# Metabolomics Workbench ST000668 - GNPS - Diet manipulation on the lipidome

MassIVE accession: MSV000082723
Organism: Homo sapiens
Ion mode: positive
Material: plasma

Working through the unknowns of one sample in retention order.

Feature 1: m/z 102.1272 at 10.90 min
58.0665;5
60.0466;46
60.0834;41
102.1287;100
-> Tentative composition C6H16N+. May be an in-source fragment.

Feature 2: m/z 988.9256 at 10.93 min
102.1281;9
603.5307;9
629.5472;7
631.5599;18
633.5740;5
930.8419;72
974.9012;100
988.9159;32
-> Tentative composition C63H122NO6+. This scan alone may not settle the call.

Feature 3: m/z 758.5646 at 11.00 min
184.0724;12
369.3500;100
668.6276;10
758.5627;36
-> Likely the lipid PC 34:2 (C42H80NO8P, [M+H]+). Confidence 0.80.
Peak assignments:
- m/z 758.5627 precursor
- m/z 369.3500 C27H45+
- m/z 184.0724 C5H15NO4P+

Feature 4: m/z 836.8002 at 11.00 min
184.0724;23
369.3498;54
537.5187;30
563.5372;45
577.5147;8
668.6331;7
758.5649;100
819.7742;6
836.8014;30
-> Tentative composition C53H106NO5+. This scan alone may not settle the call.

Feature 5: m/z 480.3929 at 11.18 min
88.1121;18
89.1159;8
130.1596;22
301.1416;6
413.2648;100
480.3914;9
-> Small ions: 130.1596 C8H20N+, 88.1121 C5H14N+.

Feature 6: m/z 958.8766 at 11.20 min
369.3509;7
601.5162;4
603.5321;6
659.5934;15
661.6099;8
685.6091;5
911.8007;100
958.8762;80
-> Ion formula C61H116NO6+; adduct and structure open. Much of the strong signal is not assigned to this ion.

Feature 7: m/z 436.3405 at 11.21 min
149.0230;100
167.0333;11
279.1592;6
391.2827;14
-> Ion C26H46NO4+, likely [M+NH4]+ of C26H42O4; structure open. Likely class: Benzene and substituted derivatives. This scan alone may not settle the call. Confidence 0.86.
Peak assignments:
- m/z 391.2827 C24H39O4+ (loss of C2H7N)
- m/z 279.1592 C16H23O4+
- m/z 167.0333 C8H7O4+
- m/z 149.0230 C8H5O3+

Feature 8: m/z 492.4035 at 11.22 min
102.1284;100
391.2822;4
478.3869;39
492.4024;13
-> Tentative composition C30H54NO4+. Confidence 0.50.
Peak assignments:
- m/z 492.4024 precursor
- m/z 478.3869 C29H52NO4+ (loss of CH2)
- m/z 391.2822 C24H39O4+
- m/z 102.1284 C6H16N+

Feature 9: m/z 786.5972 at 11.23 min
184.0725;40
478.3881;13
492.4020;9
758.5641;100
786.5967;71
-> Tentative composition C44H85NO8P+. Confidence 0.88.
Peak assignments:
- m/z 786.5967 precursor
- m/z 758.5641 C42H81NO8P+ (loss of C2H4)
- m/z 492.4020 C30H54NO4+
- m/z 478.3881 C29H52NO4+
- m/z 184.0725 C5H15NO4P+

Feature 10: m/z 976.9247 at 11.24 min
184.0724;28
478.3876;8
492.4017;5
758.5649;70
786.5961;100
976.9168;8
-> Tentative composition C62H122NO6+. Much of the strong signal is not assigned to this ion.

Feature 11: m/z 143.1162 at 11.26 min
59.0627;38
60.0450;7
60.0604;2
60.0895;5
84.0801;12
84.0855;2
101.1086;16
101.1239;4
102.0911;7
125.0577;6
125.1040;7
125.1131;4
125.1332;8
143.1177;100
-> Small ions: 84.0801 C5H10N+.

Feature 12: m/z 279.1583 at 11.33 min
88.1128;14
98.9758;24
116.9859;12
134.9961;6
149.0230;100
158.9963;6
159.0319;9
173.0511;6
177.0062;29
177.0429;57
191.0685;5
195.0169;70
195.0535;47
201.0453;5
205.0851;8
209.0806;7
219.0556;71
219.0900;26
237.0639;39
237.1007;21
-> Ion C16H23O4+, likely [M+H]+ of C16H22O4; structure open. Much of the strong signal is not assigned to this ion.

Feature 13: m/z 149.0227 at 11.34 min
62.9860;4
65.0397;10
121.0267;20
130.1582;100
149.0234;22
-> Tentative composition C8H5O3+. May be an in-source fragment. Much of the strong signal is not assigned to this ion.

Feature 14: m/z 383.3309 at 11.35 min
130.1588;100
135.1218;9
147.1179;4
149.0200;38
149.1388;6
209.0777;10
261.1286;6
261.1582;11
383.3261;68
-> Small ions: 149.1388 C5H17N4O+, 130.1588 C8H20N+.

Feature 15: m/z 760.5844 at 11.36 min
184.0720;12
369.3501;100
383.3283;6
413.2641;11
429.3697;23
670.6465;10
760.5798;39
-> Tentatively the lipid PC 34:1 (C42H82NO8P, [M+H]+). This scan alone may not settle the call. Confidence 0.68.
Peak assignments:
- m/z 760.5798 precursor
- m/z 413.2641 C19H42O7P+
- m/z 383.3283 C27H43O+
- m/z 369.3501 C27H45+
- m/z 184.0720 C5H15NO4P+
